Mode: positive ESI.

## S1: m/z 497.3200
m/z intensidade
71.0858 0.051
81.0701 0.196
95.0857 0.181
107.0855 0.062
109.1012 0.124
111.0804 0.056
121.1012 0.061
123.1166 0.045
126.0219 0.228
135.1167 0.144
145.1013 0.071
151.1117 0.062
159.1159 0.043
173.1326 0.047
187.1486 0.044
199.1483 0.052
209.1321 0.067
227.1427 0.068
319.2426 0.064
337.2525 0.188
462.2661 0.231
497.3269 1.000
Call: By mass alone: 145.1013 C11H13+, 135.1167 C10H15+, 109.1012 C8H13+, 95.0857 C7H11+, 81.0701 C6H9+. No confident formula. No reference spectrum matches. Eluted at 4.5 min.

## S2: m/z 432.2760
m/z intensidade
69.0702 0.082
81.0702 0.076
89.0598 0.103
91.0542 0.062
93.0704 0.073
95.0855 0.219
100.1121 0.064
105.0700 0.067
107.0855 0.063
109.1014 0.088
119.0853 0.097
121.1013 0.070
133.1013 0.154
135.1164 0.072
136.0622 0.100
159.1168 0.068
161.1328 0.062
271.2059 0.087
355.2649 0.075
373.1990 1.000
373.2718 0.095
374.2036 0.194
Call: By mass alone: 133.1013 C10H13+, 119.0853 C9H11+, 109.1014 C8H13+, 95.0855 C7H11+, 89.0598 C4H9O2+. Formula candidates: C25H38NO5+ (89% of fragment height). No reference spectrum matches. Eluted at 4.5 min.

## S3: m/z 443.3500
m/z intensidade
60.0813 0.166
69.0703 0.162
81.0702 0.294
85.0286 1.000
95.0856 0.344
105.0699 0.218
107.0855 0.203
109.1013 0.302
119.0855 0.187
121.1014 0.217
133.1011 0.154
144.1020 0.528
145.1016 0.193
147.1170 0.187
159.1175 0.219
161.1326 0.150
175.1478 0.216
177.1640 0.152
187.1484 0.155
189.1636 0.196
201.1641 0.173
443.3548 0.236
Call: Fragment formulas: 159.1175 C12H15+, 109.1013 C8H13+, 105.0699 C8H9+, 95.0856 C7H11+, 85.0286 C4H5O2+, 81.0702 C6H9+. C29H47O3+; most likely C29H46O3 as [M+H]+. No structure assigned. Eluted at 4.5 min.

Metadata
Sample origin: Mus musculus
MS platform: Q Exactive
Study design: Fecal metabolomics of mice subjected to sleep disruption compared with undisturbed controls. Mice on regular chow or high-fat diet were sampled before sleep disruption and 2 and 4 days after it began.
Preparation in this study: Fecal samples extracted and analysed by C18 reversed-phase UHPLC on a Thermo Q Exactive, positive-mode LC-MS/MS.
Strain: C57BL/6N
Material: feces
Time: day 4 of sleep disruption
Medium: regular chow diet
Latitude and longitude as deposited: 42.06 N, 87.67 W
Treatment: sleep disruption
Method: C18 RP UHPLC, Q Exactive, positive mode
Title: ONR MouseStudy
MassIVE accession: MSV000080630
